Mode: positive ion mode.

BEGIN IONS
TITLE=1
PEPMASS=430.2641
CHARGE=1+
385.2068 104 C16H33O10+ (loss of C2H7N)
235.1172 73 C10H19O6+
207.1222 87 C9H19O5+
191.0912 75 C8H15O5+
177.1116 265 C8H17O4+
175.0960 134 C8H15O4+
163.0961 100 C7H15O4+
147.0647 191 C6H11O4+
133.0854 802 C6H13O3+
131.0699 204 C6H11O3+
107.0697 60 C4H11O3+
103.0385 999 C4H7O3+
89.0592 573 C4H9O2+
87.0436 208 C4H7O2+
END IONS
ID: Tentatively CCOC(=O)COCCOCCOCCOCCOCCOCCOCCO (C18H36O10, [M+NH4]+). Confidence 0.68. RT = 198 s.
Candidates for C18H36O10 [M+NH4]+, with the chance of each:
0.68 CCOC(=O)COCCOCCOCCOCCOCCOCCOCCO
0.05 COC(=O)CCOCCOCCOCCOCCOCCOCCOCCO
0.27 not listed

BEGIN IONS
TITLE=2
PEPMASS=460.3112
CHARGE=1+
415.2524 74 C18H39O10+ (loss of C2H7N)
371.2262 22
283.1740 26
239.1483 24
221.1377 34
178.1148 24
177.1115 285 C8H17O4+
134.0887 65
133.0854 999 C6H13O3+
131.0697 34
107.0698 49 C4H11O3+
90.0624 34
89.0592 805 C4H9O2+
87.0435 43 C4H7O2+
END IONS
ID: Tentatively PEG-10EO, CCOCCOCCOCCOCCOCCOCCOCCOCCOCCO (C20H42O10, [M+NH4]+). Class: Organooxygen compounds. Confidence 0.55. RT = 208 s.
Candidates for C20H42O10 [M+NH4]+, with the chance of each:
0.55 PEG-10EO, CCOCCOCCOCCOCCOCCOCCOCCOCCOCCO
0.45 not listed

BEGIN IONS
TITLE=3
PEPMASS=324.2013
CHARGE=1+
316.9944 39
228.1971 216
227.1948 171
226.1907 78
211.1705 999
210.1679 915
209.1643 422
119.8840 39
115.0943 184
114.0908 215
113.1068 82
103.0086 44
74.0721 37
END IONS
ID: Fragments with one fitting formula: 114.0908 C6H12NO+, 113.1068 C6H13N2+. RT = 199 s

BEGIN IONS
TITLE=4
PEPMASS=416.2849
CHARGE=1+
372.2302 35
371.2265 175 C16H35O9+ (loss of C2H7N)
327.2004 46 C14H31O8+ (loss of C4H11NO)
283.1741 39
239.1482 32
221.1378 34
178.1152 26
177.1117 309 C8H17O4+
134.0888 69
133.0855 999 C6H13O3+
107.0698 50 C4H11O3+
90.0625 32
89.0592 744 C4H9O2+
87.0437 28
END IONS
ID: C18H42NO9+; most likely C18H38O9 as [M+NH4]+. No structure assigned. Confidence 0.84. RT = 193 s.
Candidates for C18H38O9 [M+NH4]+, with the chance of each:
0.41 3,6,9,12,15,18,21,24-octaoxahexacosan-1-ol, CCOCCOCCOCCOCCOCCOCCOCCOCCO
0.59 not listed

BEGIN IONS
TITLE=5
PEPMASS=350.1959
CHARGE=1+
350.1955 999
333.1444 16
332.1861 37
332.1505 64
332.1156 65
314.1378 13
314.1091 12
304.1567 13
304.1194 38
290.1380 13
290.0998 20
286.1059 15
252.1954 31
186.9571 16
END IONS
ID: Unassigned. RT = 190 s

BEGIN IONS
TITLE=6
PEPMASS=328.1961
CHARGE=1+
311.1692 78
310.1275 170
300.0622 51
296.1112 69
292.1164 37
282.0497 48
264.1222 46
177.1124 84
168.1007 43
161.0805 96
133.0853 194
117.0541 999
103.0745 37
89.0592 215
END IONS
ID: Candidate ion formulas, none certain: C13H30NO8+ 0.80. Top candidate: [M+NH4]+ of C13H26O8. Assuming C13H30NO8+: main product ions: 311.1692 C13H27O8+, 177.1124 C8H17O4+, 168.1007 C9H14NO2+, 161.0805 C7H13O4+, 133.0853 C6H13O3+, 117.0541 C5H9O3+, 89.0592 C4H9O2+. RT = 203 s

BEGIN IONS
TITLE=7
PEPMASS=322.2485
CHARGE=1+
322.2483 999 precursor
227.1945 12
226.1911 82 C12H24N3O+ (loss of C6H8O)
210.1678 79
209.1646 519 C12H21N2O+
208.1805 18
114.0910 104 C6H12NO+
113.1070 29 C6H13N2+
96.0804 14
END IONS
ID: Best ion formula, uncertain: C18H32N3O2+. Confidence 0.83. RT = 201 s

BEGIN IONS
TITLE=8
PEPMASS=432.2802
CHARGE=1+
415.2526 38
371.2283 24
327.2019 24
239.1491 22
177.1118 243 C8H17O4+ (piece *CCOCCOCCOCCO)
151.0962 20
133.0856 999 C6H13O3+ (piece *CCOCCOCCO)
131.0703 33
107.0697 60 C4H11O3+ (piece *OCCOCCO)
89.0593 874 C4H9O2+ (piece *CCOCCO)
87.0436 40
END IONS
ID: [M+NH4]+ of C18H38O10, probably Nonaethylene glycol, OCCOCCOCCOCCOCCOCCOCCOCCOCCO. Class: Organooxygen compounds. Confidence 0.88. RT = 207 s.
Candidates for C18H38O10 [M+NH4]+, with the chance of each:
0.88 Nonaethylene glycol, OCCOCCOCCOCCOCCOCCOCCOCCOCCO
0.12 not listed

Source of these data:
Source given for the study: environmental samples
MS platform: LTQ Orbitrap Elite
Extract: PPL solid-phase extraction
Method: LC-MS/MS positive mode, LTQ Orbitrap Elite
Material: seawater or river water
Latitude and longitude as deposited: 32.87 N, 117.26 W
Setting: surf zone
Project: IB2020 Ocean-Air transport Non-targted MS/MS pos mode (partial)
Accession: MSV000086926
